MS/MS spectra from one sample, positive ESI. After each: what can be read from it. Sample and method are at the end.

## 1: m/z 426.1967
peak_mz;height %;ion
259.0814;5;
231.0600;3;
229.0709;4;C10H13O6+
207.0498;4;
169.0495;5;C8H9O4+
133.0495;9;C5H9O4+
132.1019;72;C6H14NO2+
115.0392;68;C5H7O3+
109.0286;4;
98.9756;4;
97.0288;15;C5H5O2+
87.0446;4;
86.0969;100;C5H12N+
85.0290;6;C4H5O2+
81.0340;5;C5H5O+
69.0342;10;C4H5O+
56.9656;4;
55.0186;4;
ID: Ion formula probably C17H32NO11+. Confidence 0.83. Collision energy 27.5.

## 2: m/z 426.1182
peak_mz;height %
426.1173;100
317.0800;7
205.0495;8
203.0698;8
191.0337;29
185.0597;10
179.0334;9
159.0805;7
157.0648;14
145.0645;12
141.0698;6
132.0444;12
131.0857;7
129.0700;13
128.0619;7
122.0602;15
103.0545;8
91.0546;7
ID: Candidate ion formulas, none certain: C22H20NO8+ (96% of fragment height). If C22H20NO8+: fragments: 317.0800 C20H13O4+, 205.0495 C11H9O4+, 203.0698 C12H11O3+, 191.0337 C10H7O4+, 185.0597 C12H9O2+, 179.0334 C9H7O4+, 159.0805 C11H11O+, 157.0648 C11H9O+, 145.0645 C10H9O+, 141.0698 C11H9+, 131.0857 C10H11+, 129.0700 C10H9+, 103.0545 C8H7+, 91.0546 C7H7+. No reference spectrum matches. Collision energy 27.5.

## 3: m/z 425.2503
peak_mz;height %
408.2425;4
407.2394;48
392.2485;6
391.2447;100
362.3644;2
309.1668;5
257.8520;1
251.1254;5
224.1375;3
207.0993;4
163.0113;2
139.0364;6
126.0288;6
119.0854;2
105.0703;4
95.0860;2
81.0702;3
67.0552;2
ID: Mass differences fit H2O to 407.2394. Candidate ion formulas, none certain: C21H38NaO7+ (76% of fragment height). The first would be C21H38O7 as [M+Na]+. If C21H38NaO7+: assigned ions: 407.2394 C21H36NaO6+, 309.1668 C15H26NaO5+, 251.1254 C12H20NaO4+, 207.0993 C10H16NaO3+, 139.0364 C5H8NaO3+. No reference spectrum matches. Collision energy 27.5.

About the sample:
Species named by the depositors: Clematis chinensis
MS platform: Q Exactive
Data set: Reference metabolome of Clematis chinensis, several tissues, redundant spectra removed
